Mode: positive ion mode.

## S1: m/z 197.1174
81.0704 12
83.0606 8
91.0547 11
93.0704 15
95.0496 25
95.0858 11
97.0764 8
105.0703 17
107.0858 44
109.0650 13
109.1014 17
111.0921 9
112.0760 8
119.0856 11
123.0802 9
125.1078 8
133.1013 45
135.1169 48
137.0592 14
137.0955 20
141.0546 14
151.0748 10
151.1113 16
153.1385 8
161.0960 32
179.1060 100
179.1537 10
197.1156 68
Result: Losses from the precursor: 2 H2O to 161.0960, CH2O2 to 151.1113, C4H8 to 141.0546, CH2O2 + H2O to 133.1013. Low-mass fragments fit 141.0546 C7H9O3+, 135.1169 C10H15+, 133.1013 C10H13+, 125.1078 C7H13N2+, 119.0856 C9H11+, 109.1014 C8H13+, 109.0650 C7H9O+, 107.0858 C8H11+, 105.0703 C8H9+, 95.0858 C7H11+, 95.0496 C6H7O+, 93.0704 C7H9+, 91.0547 C7H7+, 81.0704 C6H9+. Observed at 0.5 min.

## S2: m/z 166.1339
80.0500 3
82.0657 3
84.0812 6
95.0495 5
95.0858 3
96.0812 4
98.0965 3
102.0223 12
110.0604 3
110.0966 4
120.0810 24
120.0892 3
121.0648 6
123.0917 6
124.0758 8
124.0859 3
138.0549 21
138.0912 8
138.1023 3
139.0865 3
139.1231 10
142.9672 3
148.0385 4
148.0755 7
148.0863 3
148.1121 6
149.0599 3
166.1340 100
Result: Composition C9H16N3+; not identified further. A better scan would help confirm this. Observed at 0.5 min.

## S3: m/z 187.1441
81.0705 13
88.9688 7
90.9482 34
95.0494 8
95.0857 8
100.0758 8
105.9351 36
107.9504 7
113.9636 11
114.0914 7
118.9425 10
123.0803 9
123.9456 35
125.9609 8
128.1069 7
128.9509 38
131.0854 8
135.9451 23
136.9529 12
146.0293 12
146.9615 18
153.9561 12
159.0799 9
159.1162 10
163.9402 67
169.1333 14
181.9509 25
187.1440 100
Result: Reads as inorganic or metal-containing ion. Estimated probability 0.80. Observed at 0.5 min.

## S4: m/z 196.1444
89.0603 8
90.0636 8
91.0548 9 C7H7+
97.0765 11 C5H9N2+ (C5H9NO lost)
107.0857 8 C8H11+ (C2H7N3O lost)
109.0766 7 C6H9N2+ (C4H9NO lost)
113.9640 16
125.1076 9 C7H13N2+ (C3H5NO lost)
126.9722 9
131.9742 7
136.0755 20 C8H10NO+ (C2H8N2 lost)
136.0851 8
137.1073 9 C8H13N2+ (C2H5NO lost)
138.0916 7 C8H12NO+ (C2H6N2 lost)
138.1023 8 C7H12N3+ (C3H6O lost)
149.9613 17
150.0913 17 C9H12NO+ (CH6N2 lost)
151.0866 10 C8H11N2O+ (C2H7N lost)
151.1229 7 C9H15N2+ (CH3NO lost)
154.0866 13
164.0706 18
169.1336 18 C9H17N2O+ (HCN lost)
169.1700 7
172.9776 7
178.0864 16
178.1219 10
179.1180 7 C10H15N2O+ (NH3 lost)
196.1447 100 C10H18N3O+ (precursor)
Result: Best ion formula, uncertain: C10H18N3O+. Another ion of the same compound would help confirm this. Estimated probability 0.66. Observed at 0.5 min.

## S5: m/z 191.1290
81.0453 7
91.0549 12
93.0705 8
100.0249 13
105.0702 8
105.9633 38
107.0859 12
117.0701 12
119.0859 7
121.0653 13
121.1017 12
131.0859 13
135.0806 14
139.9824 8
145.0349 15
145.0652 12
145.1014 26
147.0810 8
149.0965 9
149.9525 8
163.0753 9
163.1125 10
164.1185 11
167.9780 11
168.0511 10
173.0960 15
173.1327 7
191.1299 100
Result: Losses from the precursor: HCN to 164.1185. Low-mass fragments fit 164.1185 C9H14N3+, 149.0965 C10H13O+, 145.1014 C11H13+, 135.0806 C9H11O+, 131.0859 C10H11+, 121.1017 C9H13+, 121.0653 C8H9O+, 119.0859 C9H11+, 117.0701 C9H9+, 81.0453 C4H5N2+. Observed at 0.5 min.

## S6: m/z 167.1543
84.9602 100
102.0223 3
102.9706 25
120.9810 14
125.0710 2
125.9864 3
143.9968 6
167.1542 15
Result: Reads as inorganic or metal-containing ion. A better scan would help confirm this. Estimated probability 0.78. Observed at 0.5 min.

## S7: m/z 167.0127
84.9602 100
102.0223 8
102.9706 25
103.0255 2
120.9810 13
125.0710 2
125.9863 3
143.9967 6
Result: Reads as inorganic or metal-containing ion. Estimated probability 0.80. Observed at 0.5 min.

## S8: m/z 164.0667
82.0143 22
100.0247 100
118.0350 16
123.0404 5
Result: Reads as magnesium adduct ion (MgC6H10N3O+). Estimated probability 0.56. Observed at 0.5 min.

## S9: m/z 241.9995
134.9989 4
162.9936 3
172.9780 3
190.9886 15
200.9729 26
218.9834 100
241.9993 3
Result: Reads as inorganic or metal-containing ion. Estimated probability 0.80. Observed at 0.5 min.

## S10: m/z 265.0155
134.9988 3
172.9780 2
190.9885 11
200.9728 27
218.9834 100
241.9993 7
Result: Reads as metal adduct ion. Estimated probability 0.66. Observed at 0.5 min.

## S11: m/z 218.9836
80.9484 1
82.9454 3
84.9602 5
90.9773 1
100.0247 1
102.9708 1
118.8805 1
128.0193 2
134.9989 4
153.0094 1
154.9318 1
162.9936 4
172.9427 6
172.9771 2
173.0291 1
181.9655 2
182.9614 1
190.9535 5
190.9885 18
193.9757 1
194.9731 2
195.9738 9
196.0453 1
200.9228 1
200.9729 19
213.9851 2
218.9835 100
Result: Reads as inorganic or metal-containing ion. Estimated probability 0.80. Observed at 0.5 min.

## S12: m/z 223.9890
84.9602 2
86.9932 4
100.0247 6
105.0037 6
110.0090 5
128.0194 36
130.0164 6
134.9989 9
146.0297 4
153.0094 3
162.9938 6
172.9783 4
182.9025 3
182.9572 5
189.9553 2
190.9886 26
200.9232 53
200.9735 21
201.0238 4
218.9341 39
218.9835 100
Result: Reads as inorganic or metal-containing ion. A better scan would help confirm this. Estimated probability 0.78. Observed at 0.6 min.

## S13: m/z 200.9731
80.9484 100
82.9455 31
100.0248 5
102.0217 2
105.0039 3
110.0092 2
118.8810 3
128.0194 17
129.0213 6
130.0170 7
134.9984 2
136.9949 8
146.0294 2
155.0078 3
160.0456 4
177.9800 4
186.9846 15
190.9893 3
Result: Reads as inorganic or metal-containing ion. A better scan would help confirm this. Estimated probability 0.78. Observed at 0.6 min.

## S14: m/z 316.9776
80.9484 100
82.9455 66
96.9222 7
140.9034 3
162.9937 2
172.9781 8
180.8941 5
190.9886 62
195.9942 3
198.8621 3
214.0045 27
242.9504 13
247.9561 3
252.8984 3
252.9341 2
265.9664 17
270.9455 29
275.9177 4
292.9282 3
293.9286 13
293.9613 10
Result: Reads as inorganic or metal-containing ion. Estimated probability 0.80. Observed at 0.6 min.

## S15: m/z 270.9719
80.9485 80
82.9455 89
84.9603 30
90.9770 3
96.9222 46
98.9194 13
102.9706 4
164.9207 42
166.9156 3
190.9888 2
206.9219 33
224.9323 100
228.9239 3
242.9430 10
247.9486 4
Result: Reads as inorganic or metal-containing ion. Estimated probability 0.80. Observed at 0.6 min.

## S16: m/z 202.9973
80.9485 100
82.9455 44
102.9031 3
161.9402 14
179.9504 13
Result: Reads as inorganic or metal-containing ion. Estimated probability 0.80. Observed at 0.6 min.

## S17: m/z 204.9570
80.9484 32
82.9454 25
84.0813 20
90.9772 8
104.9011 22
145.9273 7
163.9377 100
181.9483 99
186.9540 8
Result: Reads as inorganic or metal-containing ion. Estimated probability 0.80. Observed at 0.6 min.

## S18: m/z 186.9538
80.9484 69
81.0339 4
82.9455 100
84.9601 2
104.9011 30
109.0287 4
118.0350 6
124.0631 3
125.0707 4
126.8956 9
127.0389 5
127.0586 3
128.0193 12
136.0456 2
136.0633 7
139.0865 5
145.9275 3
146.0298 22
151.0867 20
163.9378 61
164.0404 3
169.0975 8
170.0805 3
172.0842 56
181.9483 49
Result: Reads as inorganic or metal-containing ion. A better scan would help confirm this. Estimated probability 0.78. Observed at 0.6 min.

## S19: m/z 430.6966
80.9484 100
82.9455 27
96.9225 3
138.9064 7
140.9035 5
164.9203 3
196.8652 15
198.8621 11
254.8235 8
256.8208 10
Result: Reads as inorganic or metal-containing ion. Estimated probability 0.80. Observed at 0.6 min.

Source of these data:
Source given for the study: environmental samples
Mass spectrometer: Q Exactive
Preparation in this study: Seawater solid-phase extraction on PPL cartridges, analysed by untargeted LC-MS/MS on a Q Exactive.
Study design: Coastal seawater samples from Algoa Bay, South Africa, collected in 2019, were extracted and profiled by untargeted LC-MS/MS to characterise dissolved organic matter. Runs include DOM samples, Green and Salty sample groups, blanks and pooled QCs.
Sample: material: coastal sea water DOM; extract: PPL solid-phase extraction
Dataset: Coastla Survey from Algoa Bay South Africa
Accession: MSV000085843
